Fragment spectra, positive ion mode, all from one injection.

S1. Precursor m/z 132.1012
	55.0172[59] (C3H3O+ (C3H11NO lost))
	58.0662[999] (C3H8N+ (C3H6O2 lost))
	59.0739[351]
	60.0813[355] (C3H10N+ (C3H4O2 lost))
	62.9285[55]
	73.0290[487] (C3H5O2+ (C3H9N lost))
	74.0326[44]
	75.0291[79]
	77.0384[98]
	79.0513[113]
	80.0561[46]
	91.0527[84]
	104.0586[66]
	105.0684[148]
	107.0519[101]
	115.0525[54]
	116.0482[69]
	132.1026[836] (C6H14NO2+ (precursor))
Call: The ion is C6H14NO2+. This scan alone may not settle the call. It comes off at 90 s.
Structure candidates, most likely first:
- 0.17 (2-hydroxy-3-oxopropyl)-trimethylazanium, C[N+](C)(C)CC(O)C=O as [M]+
- 0.13 Beta-alanine betaine, C[N+](C)(C)CCC(=O)[O-] as [M+H]+
- 0.70 not listed

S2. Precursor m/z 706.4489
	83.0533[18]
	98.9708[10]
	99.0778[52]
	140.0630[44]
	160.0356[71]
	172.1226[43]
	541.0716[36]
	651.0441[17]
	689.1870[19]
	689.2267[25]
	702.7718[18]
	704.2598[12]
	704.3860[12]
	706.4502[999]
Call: Tentative composition C39H64NO10+. This scan alone may not settle the call. It comes off at 90 s.

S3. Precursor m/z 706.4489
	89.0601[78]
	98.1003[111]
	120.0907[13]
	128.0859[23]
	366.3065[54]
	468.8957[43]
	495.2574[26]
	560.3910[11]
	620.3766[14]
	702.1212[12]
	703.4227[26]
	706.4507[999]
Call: Tentative composition C39H64NO10+. This scan alone may not settle the call. It comes off at 90 s.

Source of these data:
Species: Antarctic bacteria
Instrument: Agilent QTOF
Treatment: sodium nitroprusside (SNP)
Medium: ISP4
Dataset: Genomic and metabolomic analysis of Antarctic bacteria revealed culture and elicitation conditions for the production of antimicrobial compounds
Tags: Metabolome, Antarctic, Bacteria
Accession: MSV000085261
